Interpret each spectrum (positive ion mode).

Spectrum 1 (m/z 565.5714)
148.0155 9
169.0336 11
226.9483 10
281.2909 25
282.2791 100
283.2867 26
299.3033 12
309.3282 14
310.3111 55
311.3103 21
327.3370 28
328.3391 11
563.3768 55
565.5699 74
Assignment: Best ion formula, uncertain: C36H73N2O2+. This scan alone may not settle the call. (p = 0.79). It comes off at 525 s.
Assigned peaks: m/z 565.5699 C36H73N2O2+ precursor; m/z 327.3370 C20H43N2O+; m/z 310.3111 C20H40NO+; m/z 309.3282 C20H41N2+; m/z 282.2791 C18H36NO+
Ranked candidates for C36H72N2O2 [M+H]+: N-[2-(hexadecanoylamino)ethyl]octadecanamide, CCCCCCCCCCCCCCCCCC(=O)NCCNC(=O)CCCCCCCCCCCCCCC: 0.18; N-[4-(hexadecanoylamino)butyl]hexadecanamide, CCCCCCCCCCCCCCCC(=O)NCCCCNC(=O)CCCCCCCCCCCCCCC: 0.11; something else: 0.71

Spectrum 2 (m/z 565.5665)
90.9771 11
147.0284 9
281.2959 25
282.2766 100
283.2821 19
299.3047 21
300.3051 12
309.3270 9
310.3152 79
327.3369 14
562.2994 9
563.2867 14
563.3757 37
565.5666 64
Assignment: Best ion formula, uncertain: C36H73N2O2+. It comes off at 525 s.

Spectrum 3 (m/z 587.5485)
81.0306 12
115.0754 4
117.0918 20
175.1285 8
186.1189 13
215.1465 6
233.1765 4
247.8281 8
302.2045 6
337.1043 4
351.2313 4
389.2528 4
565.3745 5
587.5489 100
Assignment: Best ion formula, uncertain: C36H72N2NaO2+. This ion alone may not settle the call. It comes off at 526 s.

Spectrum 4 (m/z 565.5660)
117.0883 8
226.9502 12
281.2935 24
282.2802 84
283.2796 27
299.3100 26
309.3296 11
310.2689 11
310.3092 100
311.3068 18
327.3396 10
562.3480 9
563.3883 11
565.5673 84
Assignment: Best ion formula, uncertain: C36H73N2O2+. (p = 0.58). It comes off at 526 s.
Assigned peaks: m/z 565.5673 C36H73N2O2+ precursor; m/z 327.3396 C20H43N2O+; m/z 311.3068 C19H39N2O+; m/z 310.3092 C20H40NO+; m/z 282.2802 C18H36NO+; m/z 281.2935 C18H37N2+
Ranked candidates for C36H72N2O2 [M+H]+: N-[2-(hexadecanoylamino)ethyl]octadecanamide, CCCCCCCCCCCCCCCCCC(=O)NCCNC(=O)CCCCCCCCCCCCCCC: 0.39; N-[4-(hexadecanoylamino)butyl]hexadecanamide, CCCCCCCCCCCCCCCC(=O)NCCCCNC(=O)CCCCCCCCCCCCCCC: 0.04; something else: 0.57

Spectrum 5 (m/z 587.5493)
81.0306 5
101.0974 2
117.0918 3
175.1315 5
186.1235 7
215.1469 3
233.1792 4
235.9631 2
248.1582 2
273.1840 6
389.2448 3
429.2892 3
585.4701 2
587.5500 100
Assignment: Ion formula C36H72N2NaO2+; adduct and structure open. This ion alone may not settle the call. It comes off at 528 s.

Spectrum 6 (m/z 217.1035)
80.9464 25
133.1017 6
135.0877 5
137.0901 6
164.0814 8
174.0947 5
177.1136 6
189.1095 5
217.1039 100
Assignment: Reads as inorganic or metal-containing ion. This scan alone may not settle the call. (p = 0.67). It comes off at 531 s.

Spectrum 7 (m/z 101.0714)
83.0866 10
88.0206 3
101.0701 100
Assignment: Ion formula C4H9N2O+; adduct and structure open. This scan alone may not settle the call. It comes off at 531 s.

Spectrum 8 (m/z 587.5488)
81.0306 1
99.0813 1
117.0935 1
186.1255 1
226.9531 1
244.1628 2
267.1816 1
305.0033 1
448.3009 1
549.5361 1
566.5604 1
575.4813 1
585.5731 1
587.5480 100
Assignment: Best ion formula, uncertain: C36H72N2NaO2+. This ion alone may not settle the call. It comes off at 532 s.

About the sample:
Organism or sample type: Homo sapiens
Instrument: impact
Method: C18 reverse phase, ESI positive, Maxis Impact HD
Extract: ethanol-water (9:1)
Material: feces
Time: day 12
Clinical group: healthy
Data set: Malawi Legume Study
